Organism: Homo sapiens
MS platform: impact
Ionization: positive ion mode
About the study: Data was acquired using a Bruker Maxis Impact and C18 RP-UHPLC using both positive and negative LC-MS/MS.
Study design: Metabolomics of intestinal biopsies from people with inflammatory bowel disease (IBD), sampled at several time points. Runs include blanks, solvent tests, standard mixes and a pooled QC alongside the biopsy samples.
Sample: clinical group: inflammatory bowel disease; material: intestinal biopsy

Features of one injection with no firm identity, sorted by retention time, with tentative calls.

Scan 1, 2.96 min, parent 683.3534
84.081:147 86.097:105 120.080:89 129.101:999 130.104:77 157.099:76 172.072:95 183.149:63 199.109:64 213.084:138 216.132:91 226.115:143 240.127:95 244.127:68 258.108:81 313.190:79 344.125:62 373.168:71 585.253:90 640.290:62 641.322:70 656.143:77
Low-mass fragments fit 120.080 C8H10N+, 86.097 C5H12N+, 84.081 C5H10N+.

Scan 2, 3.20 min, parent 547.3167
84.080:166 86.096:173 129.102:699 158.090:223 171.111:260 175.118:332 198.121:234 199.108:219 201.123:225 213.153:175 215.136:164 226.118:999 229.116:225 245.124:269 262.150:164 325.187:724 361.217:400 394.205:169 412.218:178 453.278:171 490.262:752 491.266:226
Low-mass fragments fit 129.102 C6H13N2O+, 86.096 C5H12N+, 84.080 C5H10N+.

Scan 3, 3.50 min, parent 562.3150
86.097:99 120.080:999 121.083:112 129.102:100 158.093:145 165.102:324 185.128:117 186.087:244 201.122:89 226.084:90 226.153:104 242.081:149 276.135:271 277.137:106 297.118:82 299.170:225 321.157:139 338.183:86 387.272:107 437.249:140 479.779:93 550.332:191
Low-mass fragments fit 129.102 C6H13N2O+, 120.080 C8H10N+, 86.097 C5H12N+.

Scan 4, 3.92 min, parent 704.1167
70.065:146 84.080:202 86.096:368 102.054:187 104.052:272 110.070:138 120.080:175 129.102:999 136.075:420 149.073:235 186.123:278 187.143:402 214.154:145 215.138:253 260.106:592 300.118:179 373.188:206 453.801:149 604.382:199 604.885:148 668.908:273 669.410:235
Low-mass fragments fit 120.080 C8H10N+, 110.070 C5H8N3+, 102.054 C4H8NO2+, 86.096 C5H12N+, 84.080 C5H10N+, 70.065 C4H8N+.

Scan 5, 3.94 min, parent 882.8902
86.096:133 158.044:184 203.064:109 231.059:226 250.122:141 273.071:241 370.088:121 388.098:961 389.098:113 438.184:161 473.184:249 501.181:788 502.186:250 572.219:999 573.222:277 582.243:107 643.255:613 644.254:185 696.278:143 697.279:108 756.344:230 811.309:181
Low-mass fragments fit 86.096 C5H12N+.

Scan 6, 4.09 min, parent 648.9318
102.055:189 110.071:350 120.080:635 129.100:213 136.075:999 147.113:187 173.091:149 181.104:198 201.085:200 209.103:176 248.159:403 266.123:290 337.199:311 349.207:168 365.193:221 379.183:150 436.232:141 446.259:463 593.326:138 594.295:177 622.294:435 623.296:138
Low-mass fragments fit 173.091 C7H13N2O3+, 120.080 C8H10N+, 102.055 C4H8NO2+.

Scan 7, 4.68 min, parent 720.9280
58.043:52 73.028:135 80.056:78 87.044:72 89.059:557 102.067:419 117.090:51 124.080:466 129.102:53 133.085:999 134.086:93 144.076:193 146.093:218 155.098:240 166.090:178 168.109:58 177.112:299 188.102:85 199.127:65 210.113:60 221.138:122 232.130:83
Low-mass fragments fit 89.059 C4H9O2+, 87.044 C4H7O2+, 73.028 C3H5O2+.

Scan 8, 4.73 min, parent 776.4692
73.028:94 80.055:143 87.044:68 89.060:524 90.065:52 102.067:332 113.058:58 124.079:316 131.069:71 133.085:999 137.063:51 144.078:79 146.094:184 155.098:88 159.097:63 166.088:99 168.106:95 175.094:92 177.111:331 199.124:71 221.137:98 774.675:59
Low-mass fragments fit 89.060 C4H9O2+, 87.044 C4H7O2+, 73.028 C3H5O2+.

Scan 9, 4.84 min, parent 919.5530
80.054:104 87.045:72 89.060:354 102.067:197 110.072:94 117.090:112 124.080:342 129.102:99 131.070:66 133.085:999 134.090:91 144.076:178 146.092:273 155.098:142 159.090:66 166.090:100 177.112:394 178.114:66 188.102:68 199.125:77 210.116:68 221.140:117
Low-mass fragments fit 159.090 C10H11N2+, 131.070 C6H11O3+, 129.102 C6H13N2O+, 89.060 C4H9O2+.

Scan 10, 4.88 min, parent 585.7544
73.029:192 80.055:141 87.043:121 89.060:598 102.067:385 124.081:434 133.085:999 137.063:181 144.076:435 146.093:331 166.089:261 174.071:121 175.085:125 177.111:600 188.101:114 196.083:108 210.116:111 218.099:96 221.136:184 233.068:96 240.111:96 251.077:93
Low-mass fragments fit 89.060 C4H9O2+, 87.043 C4H7O2+, 73.029 C3H5O2+.

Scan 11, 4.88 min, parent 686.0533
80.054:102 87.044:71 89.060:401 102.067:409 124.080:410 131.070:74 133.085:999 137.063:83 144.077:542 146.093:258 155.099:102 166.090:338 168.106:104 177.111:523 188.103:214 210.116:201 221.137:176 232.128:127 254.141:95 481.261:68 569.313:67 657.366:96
Low-mass fragments fit 131.070 C6H11O3+, 89.060 C4H9O2+, 87.044 C4H7O2+.

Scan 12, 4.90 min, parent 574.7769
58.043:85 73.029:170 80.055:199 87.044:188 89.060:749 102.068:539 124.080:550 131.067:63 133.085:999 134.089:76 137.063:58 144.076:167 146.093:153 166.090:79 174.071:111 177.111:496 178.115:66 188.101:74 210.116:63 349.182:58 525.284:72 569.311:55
Low-mass fragments fit 89.060 C4H9O2+, 87.044 C4H7O2+.

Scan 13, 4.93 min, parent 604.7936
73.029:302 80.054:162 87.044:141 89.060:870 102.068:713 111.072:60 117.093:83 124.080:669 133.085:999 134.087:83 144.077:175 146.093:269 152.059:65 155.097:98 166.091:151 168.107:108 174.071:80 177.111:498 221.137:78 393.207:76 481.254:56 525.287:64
Low-mass fragments fit 89.060 C4H9O2+, 87.044 C4H7O2+.

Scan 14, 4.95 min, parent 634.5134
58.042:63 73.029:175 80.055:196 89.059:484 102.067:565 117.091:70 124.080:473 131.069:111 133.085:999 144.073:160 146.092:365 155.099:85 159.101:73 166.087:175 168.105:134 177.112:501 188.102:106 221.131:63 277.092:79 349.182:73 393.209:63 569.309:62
Low-mass fragments fit 159.101 C8H15O3+, 117.091 C6H13O2+, 89.059 C4H9O2+, 73.029 C3H5O2+.
